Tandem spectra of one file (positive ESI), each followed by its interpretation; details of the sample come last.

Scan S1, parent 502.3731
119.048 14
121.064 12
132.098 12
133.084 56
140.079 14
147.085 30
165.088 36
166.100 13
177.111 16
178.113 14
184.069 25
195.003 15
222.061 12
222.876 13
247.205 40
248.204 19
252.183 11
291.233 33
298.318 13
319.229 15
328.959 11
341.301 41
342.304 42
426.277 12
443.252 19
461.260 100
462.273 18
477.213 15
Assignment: Tentative composition C27H52NO7+. This scan alone may not settle the call. Much of the strong signal is not assigned to this ion. Retention time: 7.1 min.

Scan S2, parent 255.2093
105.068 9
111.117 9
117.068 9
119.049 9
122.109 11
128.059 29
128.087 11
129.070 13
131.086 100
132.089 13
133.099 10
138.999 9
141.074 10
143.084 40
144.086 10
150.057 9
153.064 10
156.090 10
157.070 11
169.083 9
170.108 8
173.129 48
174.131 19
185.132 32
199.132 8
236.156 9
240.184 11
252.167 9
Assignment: Tentative composition C19H27+. Estimated probability 0.60. Retention time: 7.2 min.
Fragment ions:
111.117 C8H15+ loss of C11H12
129.070 C10H9+ loss of C9H18
131.086 C10H11+ loss of C9H16
143.084 C11H11+ loss of C8H16
185.132 C14H17+ loss of C5H10

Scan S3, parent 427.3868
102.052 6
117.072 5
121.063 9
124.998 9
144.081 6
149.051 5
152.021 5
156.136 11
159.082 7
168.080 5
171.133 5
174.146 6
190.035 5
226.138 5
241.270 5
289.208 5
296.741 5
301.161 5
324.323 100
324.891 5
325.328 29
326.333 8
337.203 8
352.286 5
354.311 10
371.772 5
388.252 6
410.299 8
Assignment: Tentative composition C25H51N2O3+. Estimated probability 0.60. Retention time: 7.2 min.
Fragment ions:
144.081 C10H10N+
324.323 C21H42NO+ loss of C4H9NO2
Chance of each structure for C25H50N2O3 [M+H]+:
42% carboxymethyl-dimethyl-[3-(octadecanoylamino)propyl]azanium, CCCCCCCCCCCCCCCCCC(=O)NCCC[N+](C)(C)CC(=O)[O-]
58% none of these

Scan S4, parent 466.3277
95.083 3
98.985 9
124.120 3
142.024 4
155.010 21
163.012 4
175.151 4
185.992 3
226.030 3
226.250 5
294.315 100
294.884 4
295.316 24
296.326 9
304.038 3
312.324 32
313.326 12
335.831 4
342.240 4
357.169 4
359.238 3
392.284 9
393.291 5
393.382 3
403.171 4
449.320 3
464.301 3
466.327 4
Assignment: A weak lead: LPE O-18:1, C23H48NO6P, [M+H]+. This scan alone may not settle the call. Estimated probability 0.70. Retention time: 7.3 min.
Fragment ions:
155.010 C3H8O5P+
294.315 C20H40N+ loss of C3H9O6P
312.324 C20H42NO+ loss of C3H7O5P
466.327 C23H49NO6P+ (precursor)

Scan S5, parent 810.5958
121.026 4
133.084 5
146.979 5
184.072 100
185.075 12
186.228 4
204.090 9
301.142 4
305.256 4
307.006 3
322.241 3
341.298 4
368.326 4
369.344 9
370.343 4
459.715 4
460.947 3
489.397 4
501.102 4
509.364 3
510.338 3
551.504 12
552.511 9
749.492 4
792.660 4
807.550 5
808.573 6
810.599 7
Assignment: Likely the lipid PC 38:4 (C46H84NO8P, [M+H]+). Estimated probability 0.76. Retention time: 7.4 min.
Fragment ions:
184.072 C5H15NO4P+
552.511 C38H66NO+
810.599 C46H85NO8P+ (precursor)

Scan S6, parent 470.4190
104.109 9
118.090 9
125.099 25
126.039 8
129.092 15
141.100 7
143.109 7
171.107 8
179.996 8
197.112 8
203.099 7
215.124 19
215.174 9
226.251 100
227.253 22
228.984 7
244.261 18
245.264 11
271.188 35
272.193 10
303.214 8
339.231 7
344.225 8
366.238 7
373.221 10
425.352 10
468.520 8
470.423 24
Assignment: Tentative composition C28H56NO4+. Estimated probability 0.75. Retention time: 7.5 min.
Fragment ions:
129.092 C7H13O2+
226.251 C15H32N+
271.188 C15H27O4+ loss of C13H29N
470.423 C28H56NO4+ (precursor)

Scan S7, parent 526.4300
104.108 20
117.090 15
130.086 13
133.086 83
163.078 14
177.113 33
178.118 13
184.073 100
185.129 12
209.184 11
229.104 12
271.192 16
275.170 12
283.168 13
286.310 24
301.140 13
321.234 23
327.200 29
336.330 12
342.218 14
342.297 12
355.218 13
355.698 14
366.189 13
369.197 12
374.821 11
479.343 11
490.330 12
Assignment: By mass alone: 133.086 C6H13O3+, 104.108 C5H14NO+. No confident formula. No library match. Retention time: 7.5 min.

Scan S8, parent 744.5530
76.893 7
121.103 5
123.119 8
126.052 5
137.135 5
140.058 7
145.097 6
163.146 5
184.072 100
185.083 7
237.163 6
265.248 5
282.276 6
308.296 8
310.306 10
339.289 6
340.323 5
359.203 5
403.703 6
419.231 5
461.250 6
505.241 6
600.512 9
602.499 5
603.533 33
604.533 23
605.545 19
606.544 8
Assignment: Tentative composition C41H79NO8P+. Likely class: Glycerophospholipids. Estimated probability 0.75. Retention time: 7.5 min.
Fragment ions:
163.146 C12H19+
184.072 C5H15NO4P+
237.163 C18H21+
339.289 C21H39O3+
600.512 C35H71NO4P+ loss of C6H8O4
603.533 C39H71O4+ loss of C2H8NO4P
605.545 C39H73O4+ loss of C2H6NO4P
606.544 C38H72NO4+ loss of C3H7O4P

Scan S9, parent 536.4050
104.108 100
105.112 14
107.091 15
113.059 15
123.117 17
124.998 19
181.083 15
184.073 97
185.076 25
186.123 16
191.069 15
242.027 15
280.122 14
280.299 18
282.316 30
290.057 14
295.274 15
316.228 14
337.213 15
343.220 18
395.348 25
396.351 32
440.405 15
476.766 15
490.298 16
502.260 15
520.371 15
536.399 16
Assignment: Tentative composition C28H59NO6P+. Estimated probability 0.82. Retention time: 7.6 min.
Fragment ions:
104.108 C5H14NO+
113.059 C6H9O2+
123.117 C9H15+
184.073 C5H15NO4P+
191.069 C11H11O3+
280.299 C19H38N+
282.316 C19H40N+
337.213 C16H34O5P+ loss of C12H25NO
395.348 C25H47O3+ loss of C3H12NO3P
520.371 C27H55NO6P+ loss of CH4
536.399 C28H59NO6P+ (precursor)
Chance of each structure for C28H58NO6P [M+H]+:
6% CCCCCCCCCCCCCCCCCCOCC(CP(=O)([O-])OCC[N+](C)(C)C)OC(C)=O
94% none of these

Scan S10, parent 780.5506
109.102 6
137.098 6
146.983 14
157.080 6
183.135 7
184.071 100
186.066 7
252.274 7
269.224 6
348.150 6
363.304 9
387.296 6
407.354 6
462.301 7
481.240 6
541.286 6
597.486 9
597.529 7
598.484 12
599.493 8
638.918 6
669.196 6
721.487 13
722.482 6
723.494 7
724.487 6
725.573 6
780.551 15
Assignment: Likely the lipid PC 36:5 (C44H78NO8P, [M+H]+). Estimated probability 0.75. Retention time: 7.6 min.
Fragment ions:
146.983 C4H4O4P+
184.071 C9H12O4+•
269.224 C20H29+
363.304 C27H39+
598.484 C38H64NO4+ loss of C6H15O4P
723.494 C41H72O8P+ loss of C3H7N
724.487 C40H71NO8P+ loss of C4H8
780.551 C44H79NO8P+ (precursor)

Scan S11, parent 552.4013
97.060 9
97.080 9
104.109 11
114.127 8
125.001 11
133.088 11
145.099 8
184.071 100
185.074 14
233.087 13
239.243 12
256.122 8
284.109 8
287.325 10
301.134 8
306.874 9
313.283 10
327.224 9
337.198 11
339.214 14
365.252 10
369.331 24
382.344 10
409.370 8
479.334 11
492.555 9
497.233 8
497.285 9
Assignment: A weak lead: PC O-20:0, C28H58NO7P, [M+H]+. Estimated probability 0.58. Retention time: 7.8 min.
Fragment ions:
114.127 C7H16N+
184.071 C5H15NO4P+
382.344 C27H44N+ loss of CH15O7P

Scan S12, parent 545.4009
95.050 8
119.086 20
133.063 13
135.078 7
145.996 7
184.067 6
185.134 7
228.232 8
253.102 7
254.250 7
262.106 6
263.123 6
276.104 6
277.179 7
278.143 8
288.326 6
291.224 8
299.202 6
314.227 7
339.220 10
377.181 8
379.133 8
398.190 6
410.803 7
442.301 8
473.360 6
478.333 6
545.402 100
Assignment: Tentative composition C28H58NaO8+. This ion alone may not settle the call. Retention time: 7.9 min.

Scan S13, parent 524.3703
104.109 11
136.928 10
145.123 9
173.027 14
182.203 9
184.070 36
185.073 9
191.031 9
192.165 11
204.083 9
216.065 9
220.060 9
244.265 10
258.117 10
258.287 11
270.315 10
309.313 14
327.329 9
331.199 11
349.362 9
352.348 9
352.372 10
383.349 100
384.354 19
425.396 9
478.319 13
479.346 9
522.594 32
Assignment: Tentative composition C26H55NO7P+. Retention time: 7.9 min.

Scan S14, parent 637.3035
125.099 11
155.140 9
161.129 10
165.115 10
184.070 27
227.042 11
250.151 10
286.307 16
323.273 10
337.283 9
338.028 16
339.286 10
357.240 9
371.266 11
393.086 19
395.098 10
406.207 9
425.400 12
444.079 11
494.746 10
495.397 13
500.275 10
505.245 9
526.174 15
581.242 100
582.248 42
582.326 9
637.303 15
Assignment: Precursor loses C4H8 to 581.242. No confident formula. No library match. Retention time: 7.9 min.

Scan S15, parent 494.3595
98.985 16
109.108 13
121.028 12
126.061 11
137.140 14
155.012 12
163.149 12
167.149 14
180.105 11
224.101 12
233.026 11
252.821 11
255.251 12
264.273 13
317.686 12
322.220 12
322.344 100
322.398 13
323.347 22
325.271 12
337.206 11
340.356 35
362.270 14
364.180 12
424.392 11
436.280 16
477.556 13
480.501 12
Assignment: Tentative composition C25H53NO6P+. This scan alone may not settle the call. Retention time: 8.0 min.

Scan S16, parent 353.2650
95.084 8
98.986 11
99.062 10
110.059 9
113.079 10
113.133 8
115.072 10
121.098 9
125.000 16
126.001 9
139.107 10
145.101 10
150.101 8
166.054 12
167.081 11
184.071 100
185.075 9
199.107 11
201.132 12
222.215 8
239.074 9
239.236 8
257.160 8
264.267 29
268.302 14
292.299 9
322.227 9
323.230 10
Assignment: By mass alone: 145.101 C11H13+. No confident formula. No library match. Retention time: 8.0 min.

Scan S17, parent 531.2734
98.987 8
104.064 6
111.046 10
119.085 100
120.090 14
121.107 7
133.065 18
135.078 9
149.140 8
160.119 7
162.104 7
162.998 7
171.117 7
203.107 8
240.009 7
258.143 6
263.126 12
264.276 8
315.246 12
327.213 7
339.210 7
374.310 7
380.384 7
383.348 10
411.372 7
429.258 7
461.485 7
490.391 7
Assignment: By mass alone: 171.117 C13H15+, 149.140 C5H17N4O+, 119.085 C9H11+. No confident formula. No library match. Retention time: 8.2 min.

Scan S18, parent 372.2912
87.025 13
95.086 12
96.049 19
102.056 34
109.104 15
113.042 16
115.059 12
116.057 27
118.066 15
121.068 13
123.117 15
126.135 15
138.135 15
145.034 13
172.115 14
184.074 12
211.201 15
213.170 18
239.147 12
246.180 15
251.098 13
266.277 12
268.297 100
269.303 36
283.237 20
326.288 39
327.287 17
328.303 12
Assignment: Tentative composition C21H42NO2S+. This scan alone may not settle the call. Retention time: 8.2 min.

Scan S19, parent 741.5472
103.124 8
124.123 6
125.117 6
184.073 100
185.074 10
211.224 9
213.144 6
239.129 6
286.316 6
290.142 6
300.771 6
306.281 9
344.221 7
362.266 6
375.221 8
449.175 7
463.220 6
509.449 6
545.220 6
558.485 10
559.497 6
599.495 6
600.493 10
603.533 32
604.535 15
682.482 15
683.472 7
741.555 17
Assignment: Tentative composition C41H78N2O7P+. Estimated probability 0.58. Retention time: 8.2 min.
Fragment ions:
184.073 C5H15NO4P+
344.221 C21H30NO3+
362.266 C22H36NO3+
558.485 C36H64NO3+ loss of C5H14NO4P
682.482 C38H69NO7P+ loss of C3H9N
683.472 C37H68N2O7P+ loss of C4H10
741.555 C41H78N2O7P+ (precursor)

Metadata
Source: Homo sapiens
Instrument: maXis
Treatment: culture in medium at set pH
Material: cystic fibrosis sputum
Clinical group: cystic fibrosis
Dose: pH 8
Data set: WinCF pH Experiment Dec 2015
Tags: Cystic Fibrosis
